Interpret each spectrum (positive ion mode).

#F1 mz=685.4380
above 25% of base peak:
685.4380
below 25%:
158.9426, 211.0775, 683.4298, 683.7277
Ion formula C42H63NaO4P+; adduct and structure open. Another ion of the same compound would help confirm this. Elutes at 7.9 min.

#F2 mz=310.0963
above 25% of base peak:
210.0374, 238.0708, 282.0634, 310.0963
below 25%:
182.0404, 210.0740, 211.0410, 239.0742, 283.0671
Mass differences fit C2H4 to 282.0634. Formula candidates: C11H20NO7S+ 0.09. Elutes at 0.3 min.

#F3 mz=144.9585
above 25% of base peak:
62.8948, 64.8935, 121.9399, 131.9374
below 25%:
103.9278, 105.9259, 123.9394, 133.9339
Reads as inorganic or metal-containing ion. (p = 0.80). Elutes at 8.2 min.

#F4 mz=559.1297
above 25% of base peak:
559.1268 [C26H25ClN6NaO3S+ precursor]
below 25%:
223.0487, 225.0368 [C14H9OS+], 227.0249, 268.9731, 299.0483, 300.0560, 357.0562
Tentative composition C26H25ClN6NaO3S+. This scan alone may not settle the call. (p = 0.74). Elutes at 4.9 min.
Possible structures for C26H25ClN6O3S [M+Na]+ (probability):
N#CCCN(C1CCCC1)S(=O)(=O)c1ccc(Nc2ncc3c(n2)-c2ccc(Cl)cc2NC(=O)C3)cc1 (0.08)
[C-]#[N+]CCN(C1CCCC1)S(=O)(=O)c1ccc(Nc2ncc3c(n2)-c2ccc(Cl)cc2NC(=O)C3)cc1 (0.03)
none of these (0.89)

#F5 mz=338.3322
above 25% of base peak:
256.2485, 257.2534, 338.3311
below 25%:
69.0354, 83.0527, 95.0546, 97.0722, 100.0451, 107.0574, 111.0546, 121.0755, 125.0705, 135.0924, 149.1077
By mass alone: 121.0755 C7H9N2+. Elutes at 7.0 min.

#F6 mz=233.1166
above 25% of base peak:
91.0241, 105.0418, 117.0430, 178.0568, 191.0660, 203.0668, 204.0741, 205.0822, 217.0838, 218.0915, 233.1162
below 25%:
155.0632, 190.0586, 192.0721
No confident match or formula. Elutes at 0.4 min.

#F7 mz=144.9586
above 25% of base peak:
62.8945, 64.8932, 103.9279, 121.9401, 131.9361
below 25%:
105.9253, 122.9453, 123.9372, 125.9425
Reads as inorganic or metal-containing ion. (p = 0.80). Elutes at 9.0 min.

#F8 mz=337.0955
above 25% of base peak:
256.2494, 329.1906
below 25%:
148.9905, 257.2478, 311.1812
Tentative composition C16H18ClN2O4+. Elutes at 1.2 min.

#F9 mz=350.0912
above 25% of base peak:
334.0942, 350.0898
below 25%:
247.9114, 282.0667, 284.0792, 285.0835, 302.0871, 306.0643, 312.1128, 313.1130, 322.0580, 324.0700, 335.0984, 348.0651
Formula candidates: C13H20NO8S+ 0.51. If C13H20NO8S+: peaks explained: 322.0580 C11H16NO8S+, 306.0643 C11H16NO7S+, 302.0871 C12H16NO8+, 284.0792 C9H18NO7S+. Elutes at 0.4 min.

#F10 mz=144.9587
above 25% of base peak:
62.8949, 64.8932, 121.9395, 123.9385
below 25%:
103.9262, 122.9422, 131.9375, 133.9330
Reads as inorganic or metal-containing ion. (p = 0.80). Elutes at 7.7 min.

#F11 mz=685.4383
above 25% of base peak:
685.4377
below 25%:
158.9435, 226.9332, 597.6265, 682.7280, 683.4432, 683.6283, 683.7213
Ion formula C42H63NaO4P+; adduct and structure open. Another ion of the same compound would help confirm this. Elutes at 8.6 min.

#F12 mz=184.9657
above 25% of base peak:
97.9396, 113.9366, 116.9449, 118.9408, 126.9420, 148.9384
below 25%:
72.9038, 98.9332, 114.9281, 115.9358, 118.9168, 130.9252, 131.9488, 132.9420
Reads as inorganic or metal-containing ion. (p = 0.80). Elutes at 9.9 min.

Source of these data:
Instrument: impact HD
Run type: pooled QC
Study: Moorena bouillonii extracts
MassIVE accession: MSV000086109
